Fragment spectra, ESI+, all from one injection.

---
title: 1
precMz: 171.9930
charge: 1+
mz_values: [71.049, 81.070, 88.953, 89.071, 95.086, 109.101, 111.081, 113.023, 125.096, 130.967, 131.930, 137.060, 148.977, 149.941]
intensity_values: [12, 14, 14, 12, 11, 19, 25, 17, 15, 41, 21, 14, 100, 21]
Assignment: Formula: undetermined. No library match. RT 2.8 min.

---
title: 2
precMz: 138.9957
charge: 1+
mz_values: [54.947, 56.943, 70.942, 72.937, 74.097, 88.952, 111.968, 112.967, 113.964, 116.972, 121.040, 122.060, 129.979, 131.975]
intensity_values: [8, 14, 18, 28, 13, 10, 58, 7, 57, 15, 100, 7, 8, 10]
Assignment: Reads as inorganic or metal-containing ion. RT 2.8 min.

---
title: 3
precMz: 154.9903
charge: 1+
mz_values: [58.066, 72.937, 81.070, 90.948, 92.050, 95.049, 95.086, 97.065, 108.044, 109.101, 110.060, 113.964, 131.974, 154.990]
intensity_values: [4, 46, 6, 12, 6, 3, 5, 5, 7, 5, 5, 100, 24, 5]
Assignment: Reads as inorganic or metal-containing ion. RT 2.8 min.

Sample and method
Mass spectrometer: Q Exactive
Study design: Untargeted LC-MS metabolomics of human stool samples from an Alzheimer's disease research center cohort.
Run type: pooled QC
Project: U19 Stanford ADRC Samples
Tags: metabolomics, stool samples
